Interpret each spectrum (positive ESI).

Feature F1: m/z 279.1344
72.083; 4
84.081; 7 C5H10N+
91.055; 28 C7H7+
116.070; 9
118.067; 4
119.048; 31
136.076; 100 C8H10NO+
137.079; 8
149.025; 10
Annotation: C14H19N2O4+; most likely C14H18N2O4 as [M+H]+. No structure assigned. Class: Carboxylic acids and derivatives. A better scan would help confirm this. Estimated probability 0.83. Eluted at 0.7 min.

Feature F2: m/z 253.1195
82.066; 9
84.082; 15
94.065; 9 C6H8N+
96.081; 7 C6H10N+
103.055; 9 C8H7+
120.080; 99 C8H10N+
121.084; 7
132.084; 15
133.091; 8
143.075; 6
146.096; 8 C10H12N+
148.113; 100 C10H14N+
149.114; 10
158.097; 21 C11H12N+
159.088; 7
166.085; 8
175.123; 41 C11H15N2+
176.123; 6
Annotation: Tentatively Ser-phe, NC(CO)C(=O)NC(Cc1ccccc1)C(=O)O or a related isomer (C12H16N2O4, [M+H]+). Class: Carboxylic acids and derivatives. A better scan would help confirm this. Estimated probability 0.60. Eluted at 0.8 min.
Ranked candidates for C12H16N2O4 [M+H]+: Ser-phe, NC(CO)C(=O)NC(Cc1ccccc1)C(=O)O, p=0.32; something else, p=0.68

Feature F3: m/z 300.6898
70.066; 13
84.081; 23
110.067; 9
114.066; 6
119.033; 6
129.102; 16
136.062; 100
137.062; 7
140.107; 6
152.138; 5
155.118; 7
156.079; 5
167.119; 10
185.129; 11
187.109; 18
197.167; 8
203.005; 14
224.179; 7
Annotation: Small ions: 84.081 C5H10N+, 70.066 C4H8N+. Possible markers: 84.081 (lysine or pipecolate immonium). Eluted at 1.1 min.

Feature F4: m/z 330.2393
72.081; 25 C4H10N+
84.082; 13 C5H10N+
86.097; 100 C5H12N+
120.082; 9
129.102; 12 C6H13N2O+
132.078; 4
136.077; 5
143.120; 5
147.111; 5
159.091; 5
185.165; 39 C10H21N2O+
215.137; 5
217.152; 8
231.164; 5
Annotation: C16H32N3O4+; most likely C16H31N3O4 as [M+H]+. No structure assigned. Estimated probability 0.95. Eluted at 2.7 min.
Ranked candidates for C16H31N3O4 [M+H]+: Leu-Val-Val, CC(C)CC(N)C(=O)NC(C(=O)NC(C(=O)O)C(C)C)C(C)C, p=0.11; Ile-Val-Val, CCC(C)C(N)C(=O)NC(C(=O)NC(C(=O)O)C(C)C)C(C)C, p=0.05; Val-Ile-Val, CCC(C)C(NC(=O)C(N)C(C)C)C(=O)NC(C(=O)O)C(C)C, p=0.05; Val-Leu-Val, CC(C)CC(NC(=O)C(N)C(C)C)C(=O)NC(C(=O)O)C(C)C, p=0.03; something else, p=0.76

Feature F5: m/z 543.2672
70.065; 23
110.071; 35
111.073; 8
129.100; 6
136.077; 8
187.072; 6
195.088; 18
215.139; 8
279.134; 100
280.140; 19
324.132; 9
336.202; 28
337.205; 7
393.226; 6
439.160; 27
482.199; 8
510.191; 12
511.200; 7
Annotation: Small ions: 110.071 C5H8N3+, 70.065 C4H8N+. Possible markers: 110.071 (histidine immonium), 70.065 (proline immonium). Eluted at 2.9 min.

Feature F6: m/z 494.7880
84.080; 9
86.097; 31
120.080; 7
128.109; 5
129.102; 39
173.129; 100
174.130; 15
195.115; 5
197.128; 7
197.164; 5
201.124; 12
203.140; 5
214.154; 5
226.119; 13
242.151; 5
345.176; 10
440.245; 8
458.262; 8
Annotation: Small ions: 173.129 C8H17N2O2+, 129.102 C6H13N2O+, 86.097 C5H12N+, 84.080 C5H10N+. Possible markers: 86.097 (leucine or isoleucine immonium). Eluted at 3.3 min.

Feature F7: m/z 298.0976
84.081; 17 C5H10N+
110.072; 4 C5H8N3+
129.103; 20
130.104; 4
136.062; 100 C5H6N5+
137.066; 5
140.111; 4
185.128; 6
197.165; 12
224.179; 5
Annotation: Ion formula probably C11H16N5O3S+. A better scan would help confirm this. Estimated probability 0.68. Eluted at 1.1 min.
Ranked candidates for C11H15N5O3S [M+H]+: 5'-methylthioadenosine, CSCC1OC(n2cnc3c(N)ncnc32)C(O)C1O, p=0.30; something else, p=0.70

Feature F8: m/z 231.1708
70.067; 8
72.082; 30 C4H10N+
84.046; 5
84.080; 4 C5H10N+
86.097; 100 C5H12N+
98.061; 4 C5H8NO+
116.070; 16 C5H10NO2+
120.079; 4
175.036; 6
213.055; 5
214.061; 4
Annotation: C11H23N2O3+; most likely C11H22N2O3 as [M+H]+. No structure assigned. Class: Carboxylic acids and derivatives. A better scan would help confirm this. Estimated probability 0.92. Eluted at 0.9 min.

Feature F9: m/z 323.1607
124.076; 22 C7H10NO+
136.076; 35 C8H10NO+
164.071; 100 C9H10NO2+
165.074; 9
182.081; 13 C9H12NO3+
Annotation: Ion formula probably C16H23N2O5+. Estimated probability 0.51. Eluted at 3.1 min.

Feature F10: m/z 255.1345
84.081; 16 C5H10N+
94.066; 6 C6H8N+
120.081; 40 C8H10N+
121.083; 6
132.080; 7 C9H10N+
133.088; 6
134.097; 5 C9H12N+
143.071; 5 C7H11O3+
146.098; 6 C10H12N+
147.105; 4
148.112; 100 C10H14N+
149.117; 13
150.091; 5 C9H12NO+
158.096; 12 C11H12N+
160.101; 4
175.122; 23 C11H15N2+
176.128; 4
Annotation: C12H19N2O4+; most likely C12H18N2O4 as [M+H]+. No structure assigned. Estimated probability 0.89. Eluted at 0.8 min.
Ranked candidates for C12H18N2O4 [M+H]+: pyrraline, NC(CCCCn1c(C=O)ccc1CO)C(=O)O, p=0.30; something else, p=0.70

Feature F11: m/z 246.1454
69.072; 7
84.081; 7 C5H10N+
86.097; 30 C5H12N+
96.080; 5 C6H10N+
98.024; 12 C4H4NO2+
110.025; 43
113.108; 55 C6H13N2+
120.080; 6 C8H10N+
124.039; 13 C6H6NO2+
129.104; 8
138.091; 7 C8H12NO+
141.102; 100 C7H13N2O+
155.116; 5
159.094; 6
166.087; 52 C9H12NO2+
169.098; 6 C8H13N2O2+
187.106; 6
212.092; 8
Annotation: Tentatively Asn-Leu, CC(C)CC(NC(=O)C(N)CC(N)=O)C(=O)O or a related isomer (C10H19N3O4, [M+H]+). Class: Carboxylic acids and derivatives. Estimated probability 0.64. Eluted at 0.6 min.
Ranked candidates for C10H19N3O4 [M+H]+: Asn-Leu, CC(C)CC(NC(=O)C(N)CC(N)=O)C(=O)O, p=0.64; Asparaginyl-Isoleucine, CCC(C)C(NC(=O)C(N)CC(N)=O)C(=O)O, p=0.04; something else, p=0.32

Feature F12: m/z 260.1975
72.080; 7 C4H10N+
84.048; 7
84.081; 100 C5H10N+
86.096; 13 C5H12N+
110.074; 5
129.103; 11 C6H13N2O+
130.050; 6 C5H8NO3+
130.085; 4 C6H12NO2+
135.092; 4 C8H11N2+
143.119; 5 C7H15N2O+
147.110; 5
175.119; 6
187.149; 4
229.052; 7
243.171; 6 C12H23N2O3+
Annotation: Tentatively H-Lys-Leu-OH, CC(C)CC(NC(=O)C(N)CCCCN)C(=O)O or a related isomer (C12H25N3O3, [M+H]+). Class: Carboxylic acids and derivatives. Estimated probability 0.54. Eluted at 0.4 min.
Ranked candidates for C12H25N3O3 [M+H]+: H-Lys-Leu-OH, CC(C)CC(NC(=O)C(N)CCCCN)C(=O)O, p=0.54; Lysyl-Isoleucine, CCC(C)C(NC(=O)C(N)CCCCN)C(=O)O, p=0.04; something else, p=0.42

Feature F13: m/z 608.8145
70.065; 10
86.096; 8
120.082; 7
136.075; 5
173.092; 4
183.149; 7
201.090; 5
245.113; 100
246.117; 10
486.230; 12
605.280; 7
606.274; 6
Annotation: Small ions: 86.096 C5H12N+, 70.065 C4H8N+. Eluted at 3.3 min.

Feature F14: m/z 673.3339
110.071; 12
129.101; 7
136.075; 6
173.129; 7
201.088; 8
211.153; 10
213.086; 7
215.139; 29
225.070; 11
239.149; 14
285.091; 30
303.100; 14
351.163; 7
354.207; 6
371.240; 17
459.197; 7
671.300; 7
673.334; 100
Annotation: Unassigned. Eluted at 3.2 min.

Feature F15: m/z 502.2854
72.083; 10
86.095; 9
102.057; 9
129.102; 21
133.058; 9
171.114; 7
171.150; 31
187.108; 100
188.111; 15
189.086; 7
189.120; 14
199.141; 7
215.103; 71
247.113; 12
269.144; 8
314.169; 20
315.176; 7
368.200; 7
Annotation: Small ions: 129.102 C6H13N2O+. Eluted at 2.5 min.

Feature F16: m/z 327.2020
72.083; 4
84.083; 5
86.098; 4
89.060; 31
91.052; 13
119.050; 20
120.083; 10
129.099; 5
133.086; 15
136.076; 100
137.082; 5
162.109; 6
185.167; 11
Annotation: Small ions: 136.076 C8H10NO+, 133.086 C6H13O3+, 89.060 C4H9O2+. Possible markers: 136.076 (tyrosine immonium), 89.060 (polyethylene glycol unit). Eluted at 2.6 min.

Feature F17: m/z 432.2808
87.044; 5 C4H7O2+
89.060; 90 C4H9O2+
90.064; 9
129.102; 5
133.086; 100 C6H13O3+
134.088; 8
177.112; 31 C8H17O4+
187.146; 4
221.137; 6
415.254; 14 C18H39O10+
Annotation: Likely Nonaethylene glycol, OCCOCCOCCOCCOCCOCCOCCOCCOCCO (C18H38O10, [M+NH4]+). Class: Organooxygen compounds. Estimated probability 0.86. Eluted at 3.0 min.
Ranked candidates for C18H38O10 [M+NH4]+: Nonaethylene glycol, OCCOCCOCCOCCOCCOCCOCCOCCOCCO, p=0.86; something else, p=0.14

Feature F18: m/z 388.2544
84.082; 4
86.096; 11
87.045; 5
89.060; 100 C4H9O2+
90.063; 6
103.040; 5 C4H7O3+
129.102; 7
133.086; 59 C6H13O3+
173.129; 16
177.112; 14 C8H17O4+
283.179; 4
371.225; 5
Annotation: Likely Octaethylene glycol, OCCOCCOCCOCCOCCOCCOCCOCCO (C16H34O9, [M+NH4]+). Class: Organooxygen compounds. Estimated probability 0.87. Eluted at 2.8 min.
Ranked candidates for C16H34O9 [M+NH4]+: Octaethylene glycol, OCCOCCOCCOCCOCCOCCOCCOCCO, p=0.87; something else, p=0.13

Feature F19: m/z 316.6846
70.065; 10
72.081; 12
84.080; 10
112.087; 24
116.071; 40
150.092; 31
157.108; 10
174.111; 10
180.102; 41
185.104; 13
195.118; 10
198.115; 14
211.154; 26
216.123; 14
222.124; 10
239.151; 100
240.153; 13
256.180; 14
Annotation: Small ions: 116.071 C5H10NO2+, 112.087 C5H10N3+, 70.065 C4H8N+. Eluted at 2.4 min.

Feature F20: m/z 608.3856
87.044; 6 C4H7O2+
89.060; 70 C4H9O2+
131.071; 5 C6H11O3+
133.086; 100 C6H13O3+
134.089; 9
175.096; 4 C8H15O4+
177.112; 40 C8H17O4+
221.137; 7
265.163; 5
591.357; 16
592.360; 5
Annotation: Likely HO-PEG13-OH, OCCOCCOCCOCCOCCOCCOCCOCCOCCOCCOCCOCCOCCO (C26H54O14, [M+NH4]+). Class: Organooxygen compounds. Estimated probability 0.85. Eluted at 3.4 min.
Ranked candidates for C26H54O14 [M+NH4]+: HO-PEG13-OH, OCCOCCOCCOCCOCCOCCOCCOCCOCCOCCOCCOCCOCCO, p=0.85; something else, p=0.15

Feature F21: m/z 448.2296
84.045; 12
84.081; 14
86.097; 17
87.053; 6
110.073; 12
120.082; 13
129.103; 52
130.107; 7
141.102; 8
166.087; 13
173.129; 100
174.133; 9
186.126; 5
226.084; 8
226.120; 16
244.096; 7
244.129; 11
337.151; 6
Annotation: Small ions: 173.129 C8H17N2O2+, 141.102 C7H13N2O+, 129.103 C6H13N2O+, 86.097 C5H12N+, 84.081 C5H10N+. Possible markers: 86.097 (leucine or isoleucine immonium). Eluted at 2.8 min.

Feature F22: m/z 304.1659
84.081; 9 C5H10N+
110.074; 6
129.101; 10 C6H13N2O+
130.067; 23
132.080; 62 C9H10N+
133.084; 7
142.064; 21
144.082; 31 C10H10N+
152.961; 5
159.092; 100 C10H11N2+
160.096; 15
170.061; 28
171.066; 7
188.070; 19 C11H10NO2+
205.096; 7
209.993; 5
213.141; 7
287.140; 6
Annotation: Tentatively tryptophylvaline, CC(C)C(NC(=O)C(N)Cc1c[nH]c2ccccc12)C(=O)O or a related isomer (C16H21N3O3, [M+H]+). Class: Carboxylic acids and derivatives. A better scan would help confirm this. Estimated probability 0.68. Eluted at 2.5 min.
Ranked candidates for C16H21N3O3 [M+H]+: tryptophylvaline, CC(C)C(NC(=O)C(N)Cc1c[nH]c2ccccc12)C(=O)O, p=0.68; something else, p=0.32

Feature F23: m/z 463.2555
72.081; 28 C4H10N+
112.113; 24 C7H14N+
155.118; 16 C8H15N2O+
182.081; 17 C9H12NO3+
183.115; 19
189.093; 25
202.122; 42 C13H16NO+
231.102; 63 C14H15O3+
248.128; 100 C14H18NO3+
275.140; 21 C15H19N2O3+
293.151; 19
321.148; 16
346.176; 19 C18H24N3O4+
347.161; 27 C18H23N2O5+
420.215; 51
421.215; 22
445.245; 17 C23H33N4O5+
446.230; 25 C23H32N3O6+
Annotation: C23H35N4O6+; most likely C23H34N4O6 as [M+H]+. No structure assigned. Estimated probability 0.80. Eluted at 3.2 min.

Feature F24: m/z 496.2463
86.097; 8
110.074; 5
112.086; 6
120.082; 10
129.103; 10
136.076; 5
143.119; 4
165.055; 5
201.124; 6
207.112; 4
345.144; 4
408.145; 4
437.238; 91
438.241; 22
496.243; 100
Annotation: Ion formula probably C27H34N3O6+. A better scan would help confirm this. Eluted at 3.1 min.

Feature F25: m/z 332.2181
72.080; 5 C4H10N+
86.096; 39 C5H12N+
128.107; 17 C7H14NO+
129.104; 8
136.078; 5
173.128; 100 C8H17N2O2+
174.133; 6
Annotation: Tentatively Ser-Ile-Leu, CCC(C)C(NC(=O)C(N)CO)C(=O)NC(CC(C)C)C(=O)O or a related isomer (C15H29N3O5, [M+H]+). Class: Carboxylic acids and derivatives. Estimated probability 0.51. Eluted at 2.8 min.
Ranked candidates for C15H29N3O5 [M+H]+: Ser-Ile-Ile, CCC(C)C(NC(=O)C(NC(=O)C(N)CO)C(C)CC)C(=O)O, p=0.16; Ser-Ile-Leu, CCC(C)C(NC(=O)C(N)CO)C(=O)NC(CC(C)C)C(=O)O, p=0.10; Ser-Leu-Leu, CC(C)CC(NC(=O)C(CC(C)C)NC(=O)C(N)CO)C(=O)O, p=0.04; Ser-Leu-Ile, CCC(C)C(NC(=O)C(CC(C)C)NC(=O)C(N)CO)C(=O)O, p=0.04; something else, p=0.66

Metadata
Species: Homo sapiens
Instrument: maXis
Preparation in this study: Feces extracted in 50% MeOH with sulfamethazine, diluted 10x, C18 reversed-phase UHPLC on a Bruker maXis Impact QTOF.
Extract: 50% methanol
Method: C18 RP-UHPLC, Bruker maXis Impact
Material: feces
Treatment: with buffer
Clinical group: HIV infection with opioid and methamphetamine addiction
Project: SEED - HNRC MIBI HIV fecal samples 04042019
Tags: CMI, SEED, HIV, fecal, Human
Repository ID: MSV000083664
